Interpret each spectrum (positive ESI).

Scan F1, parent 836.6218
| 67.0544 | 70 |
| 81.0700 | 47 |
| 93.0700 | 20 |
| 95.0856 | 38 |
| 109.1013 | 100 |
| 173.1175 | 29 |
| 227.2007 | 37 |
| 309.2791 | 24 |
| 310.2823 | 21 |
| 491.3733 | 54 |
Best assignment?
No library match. Formula: undetermined. Small ions: 173.1175 C9H17O3+, 109.1013 C8H13+, 95.0856 C7H11+, 93.0700 C7H9+, 81.0700 C6H9+, 67.0544 C5H7+. Retention time: 10.8 min.

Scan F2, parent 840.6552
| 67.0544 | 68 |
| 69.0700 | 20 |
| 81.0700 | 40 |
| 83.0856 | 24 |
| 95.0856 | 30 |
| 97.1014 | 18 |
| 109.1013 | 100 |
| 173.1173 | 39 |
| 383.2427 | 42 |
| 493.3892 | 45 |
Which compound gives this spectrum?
Likely formula C48H86O10 ([M+NH4]+, ion C48H90NO10+). Retention time: 11.8 min.
Annotated peaks: 67.0544 C5H7+ | 69.0700 C5H9+ | 81.0700 C6H9+ | 83.0856 C6H11+ | 95.0856 C7H11+ | 97.1014 C7H13+ | 109.1013 C8H13+ | 173.1173 C9H17O3+ | 383.2427 C21H35O6+ | 493.3892 C30H53O5+

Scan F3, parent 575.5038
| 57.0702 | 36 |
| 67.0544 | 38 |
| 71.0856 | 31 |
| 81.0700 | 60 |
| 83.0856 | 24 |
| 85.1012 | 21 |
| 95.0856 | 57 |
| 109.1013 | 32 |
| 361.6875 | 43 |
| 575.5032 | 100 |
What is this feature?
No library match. Formula: undetermined. Small ions: 109.1013 C8H13+, 95.0856 C7H11+, 85.1012 C6H13+, 83.0856 C6H11+, 81.0700 C6H9+, 71.0856 C5H11+, 67.0544 C5H7+, 57.0702 C4H9+. Retention time: 7.9 min.

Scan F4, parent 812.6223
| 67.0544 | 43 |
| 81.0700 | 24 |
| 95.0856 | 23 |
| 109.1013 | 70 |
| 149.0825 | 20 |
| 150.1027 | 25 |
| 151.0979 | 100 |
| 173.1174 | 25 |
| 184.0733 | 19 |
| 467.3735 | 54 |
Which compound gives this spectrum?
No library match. Formula: undetermined. Small ions: 173.1174 C9H17O3+, 151.0979 C7H11N4+, 150.1027 C8H12N3+, 149.0825 C7H9N4+, 109.1013 C8H13+, 95.0856 C7H11+, 81.0700 C6H9+, 67.0544 C5H7+. Retention time: 11.3 min.

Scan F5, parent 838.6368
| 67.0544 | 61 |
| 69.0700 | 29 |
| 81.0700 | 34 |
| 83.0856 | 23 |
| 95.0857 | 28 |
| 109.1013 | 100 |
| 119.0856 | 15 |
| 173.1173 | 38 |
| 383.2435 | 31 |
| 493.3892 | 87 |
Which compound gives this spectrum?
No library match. Formula: undetermined. Small ions: 173.1173 C9H17O3+, 119.0856 C9H11+, 109.1013 C8H13+, 95.0857 C7H11+, 83.0856 C6H11+, 81.0700 C6H9+, 69.0700 C5H9+, 67.0544 C5H7+. Retention time: 11.4 min.

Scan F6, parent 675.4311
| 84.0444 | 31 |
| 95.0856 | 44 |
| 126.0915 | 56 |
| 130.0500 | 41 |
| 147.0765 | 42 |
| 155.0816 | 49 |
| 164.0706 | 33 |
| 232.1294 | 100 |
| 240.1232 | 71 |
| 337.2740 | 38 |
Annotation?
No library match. Formula: undetermined. Small ions: 155.0816 C7H11N2O2+, 147.0765 C5H11N2O3+, 130.0500 C5H8NO3+, 126.0915 C7H12NO+, 95.0856 C7H11+, 84.0444 C4H6NO+. Commonly read as 84.0444 (glutamate or glutamine fragment), though other structures fit. Retention time: 6.6 min.

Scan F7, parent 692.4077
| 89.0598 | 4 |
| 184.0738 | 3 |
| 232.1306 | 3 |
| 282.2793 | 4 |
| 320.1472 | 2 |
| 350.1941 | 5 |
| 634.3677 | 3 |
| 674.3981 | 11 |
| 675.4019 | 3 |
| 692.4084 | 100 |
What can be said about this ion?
[M+Na]+ of C34H59N3O10; a weak lead is CCC(C)C1C(=O)OC(C(C)C)C(=O)N(C)C(C(C)CC)C(=O)OC(C(C)C)C(=O)N(C)C(C(C)O)C(=O)OC(C(C)C)C(=O)N1C or something close to it. Likely class: Peptidomimetics. Another ion of the same compound would help confirm this. Retention time: 6.9 min.
Annotated peaks: 184.0738 C10H11NNaO+ | 232.1306 C12H19NNaO2+ | 282.2793 C18H36NO+ | 320.1472 C15H23NNaO5+ | 350.1941 C17H29NNaO5+ | 674.3981 C34H57N3NaO9+ (H2O lost) | 692.4084 C34H59N3NaO10+ precursor

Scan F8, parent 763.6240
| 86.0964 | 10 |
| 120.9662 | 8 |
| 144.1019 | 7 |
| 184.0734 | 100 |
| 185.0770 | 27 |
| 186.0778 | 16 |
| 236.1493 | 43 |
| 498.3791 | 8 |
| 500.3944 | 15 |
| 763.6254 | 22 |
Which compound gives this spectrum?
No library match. Formula: undetermined. Small ions: 144.1019 C7H14NO2+, 86.0964 C5H12N+. Retention time: 9.1 min.

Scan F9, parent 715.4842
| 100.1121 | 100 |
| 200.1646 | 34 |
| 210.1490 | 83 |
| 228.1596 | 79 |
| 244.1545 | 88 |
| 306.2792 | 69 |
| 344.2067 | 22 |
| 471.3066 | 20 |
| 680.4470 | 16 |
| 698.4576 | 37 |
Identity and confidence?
Likely formula C36H63N3O10 ([M+NH4]+, ion C36H67N4O10+). Retention time: 7.2 min.
Annotated peaks: 100.1121 C6H14N+ | 200.1646 C11H22NO2+ | 210.1490 C12H20NO2+ | 228.1596 C12H22NO3+ | 244.1545 C12H22NO4+ | 306.2792 C20H36NO+ | 344.2067 C17H30NO6+ | 471.3066 C24H43N2O7+ | 680.4470 C36H62N3O9+ (H2O + NH3 lost) | 698.4576 C36H64N3O10+ (NH3 lost)

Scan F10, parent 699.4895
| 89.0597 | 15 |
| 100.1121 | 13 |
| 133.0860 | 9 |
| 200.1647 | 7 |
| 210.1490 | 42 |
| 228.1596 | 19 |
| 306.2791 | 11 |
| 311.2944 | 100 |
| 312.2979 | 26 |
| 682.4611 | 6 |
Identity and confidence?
Best ion formula, uncertain: C36H67N4O9+. Another ion of the same compound would help confirm this. Retention time: 8.9 min.
Annotated peaks: 100.1121 C6H14N+ | 200.1647 C11H22NO2+ | 210.1490 C12H20NO2+ | 228.1596 C12H22NO3+ | 306.2791 C20H36NO+ | 311.2944 C20H39O2+

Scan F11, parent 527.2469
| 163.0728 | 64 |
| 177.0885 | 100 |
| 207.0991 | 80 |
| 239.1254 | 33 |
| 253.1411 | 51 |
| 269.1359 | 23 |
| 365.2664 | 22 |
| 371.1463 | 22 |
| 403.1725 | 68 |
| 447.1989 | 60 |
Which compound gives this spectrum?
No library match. Formula: undetermined. Retention time: 4.3 min.

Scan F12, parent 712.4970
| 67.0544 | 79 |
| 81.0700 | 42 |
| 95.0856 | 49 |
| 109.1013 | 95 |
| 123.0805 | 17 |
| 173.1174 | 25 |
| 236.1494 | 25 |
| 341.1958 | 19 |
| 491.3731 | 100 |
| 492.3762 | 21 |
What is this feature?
Best ion formula, uncertain: C37H71NNaO10+. Another ion of the same compound would help confirm this. Retention time: 9.1 min.
Annotated peaks: 67.0544 C5H7+ | 81.0700 C6H9+ | 95.0856 C7H11+ | 109.1013 C8H13+ | 123.0805 C8H11O+ | 173.1174 C9H17O3+ | 236.1494 C10H22NO5+ | 341.1958 C18H29O6+ | 491.3731 C28H52NaO5+

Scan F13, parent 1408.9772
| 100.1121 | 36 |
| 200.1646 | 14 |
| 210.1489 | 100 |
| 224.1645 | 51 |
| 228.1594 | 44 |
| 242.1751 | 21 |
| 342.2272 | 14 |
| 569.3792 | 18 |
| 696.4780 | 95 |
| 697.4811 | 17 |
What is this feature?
Likely formula C37H65N3O9 ([2M+NH4]+, ion C74H134N7O18+). Likely class: Peptidomimetics. Another ion of the same compound would help confirm this. Retention time: 8.3 min.
Annotated peaks: 100.1121 C6H14N+ | 200.1646 C11H22NO2+ | 210.1489 C12H20NO2+ | 224.1645 C13H22NO2+ | 228.1594 C12H22NO3+ | 242.1751 C13H24NO3+ | 342.2272 C18H32NO5+

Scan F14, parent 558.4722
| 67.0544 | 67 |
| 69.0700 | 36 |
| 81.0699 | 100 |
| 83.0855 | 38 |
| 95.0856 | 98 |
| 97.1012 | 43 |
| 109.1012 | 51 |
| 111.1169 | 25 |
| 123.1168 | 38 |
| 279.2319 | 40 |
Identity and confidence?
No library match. Tentative formulas, best first: C32H64NO6+, score 0.86. Top candidate: [M+NH4]+ of C32H60O6. If C32H64NO6+: main product ions: 279.2319 C18H31O2+, 123.1168 C9H15+, 111.1169 C8H15+, 109.1012 C8H13+, 97.1012 C7H13+, 95.0856 C7H11+, 83.0855 C6H11+, 81.0699 C6H9+, 69.0700 C5H9+, 67.0544 C5H7+. Retention time: 9.7 min.

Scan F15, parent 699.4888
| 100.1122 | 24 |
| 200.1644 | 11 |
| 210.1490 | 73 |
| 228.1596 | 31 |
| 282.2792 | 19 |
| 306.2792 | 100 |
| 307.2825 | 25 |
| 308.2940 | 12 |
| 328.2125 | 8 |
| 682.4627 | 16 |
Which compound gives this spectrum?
[M+NH4]+ of C36H63N3O9; a weak lead is Enniatin A, CCC(C)C1C(=O)OC(C(C)C)C(=O)N(C)C(C(C)CC)C(=O)OC(C(C)C)C(=O)N(C)C(C(C)CC)C(=O)OC(C(C)C)C(=O)N1C or something close to it. Likely class: Peptidomimetics. Retention time: 12.1 min.
Annotated peaks: 100.1122 C6H14N+ | 200.1644 C11H22NO2+ | 210.1490 C12H20NO2+ | 228.1596 C12H22NO3+ | 282.2792 C18H36NO+ | 306.2792 C20H36NO+ | 308.2940 C20H38NO+ | 328.2125 C17H30NO5+ | 682.4627 C36H64N3O9+ (NH3 lost)
Possible structures for C36H63N3O9 [M+NH4]+ (probability): Enniatin A, CCC(C)C1C(=O)OC(C(C)C)C(=O)N(C)C(C(C)CC)C(=O)OC(C(C)C)C(=O)N(C)C(C(C)CC)C(=O)OC(C(C)C)C(=O)N1C 0.51 | Enniatin C, CC(C)CC1C(=O)OC(C(C)C)C(=O)N(C)C(CC(C)C)C(=O)OC(C(C)C)C(=O)N(C)C(CC(C)C)C(=O)OC(C(C)C)C(=O)N1C 0.04 | other 0.45

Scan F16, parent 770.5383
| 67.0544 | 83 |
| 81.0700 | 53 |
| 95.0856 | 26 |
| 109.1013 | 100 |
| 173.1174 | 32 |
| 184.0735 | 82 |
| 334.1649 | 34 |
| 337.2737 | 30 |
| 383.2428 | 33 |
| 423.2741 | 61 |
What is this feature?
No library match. Formula: undetermined. Small ions: 173.1174 C9H17O3+, 109.1013 C8H13+, 95.0856 C7H11+, 81.0700 C6H9+, 67.0544 C5H7+. Retention time: 9.6 min.

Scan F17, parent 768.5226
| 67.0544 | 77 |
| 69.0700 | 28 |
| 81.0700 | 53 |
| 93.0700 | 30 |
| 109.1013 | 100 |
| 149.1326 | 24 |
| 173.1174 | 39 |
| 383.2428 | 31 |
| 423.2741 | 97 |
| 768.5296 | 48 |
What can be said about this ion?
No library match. Formula: undetermined. Small ions: 173.1174 C9H17O3+, 149.1326 C11H17+, 109.1013 C8H13+, 93.0700 C7H9+, 81.0700 C6H9+, 69.0700 C5H9+, 67.0544 C5H7+. Retention time: 9.4 min.

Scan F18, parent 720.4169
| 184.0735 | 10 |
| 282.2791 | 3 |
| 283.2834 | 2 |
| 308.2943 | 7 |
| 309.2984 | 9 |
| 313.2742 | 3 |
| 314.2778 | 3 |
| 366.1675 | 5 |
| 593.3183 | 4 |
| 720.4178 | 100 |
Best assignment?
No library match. Formula: undetermined. Retention time: 8.2 min.

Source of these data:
Source: Alternaria
Instrument: Q Exactive
Extract: ethyl acetate
Material: fungal culture extract
Time: 3 weeks
Method: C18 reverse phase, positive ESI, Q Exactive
Data set: Chemical and Genetic Fungal Diversity
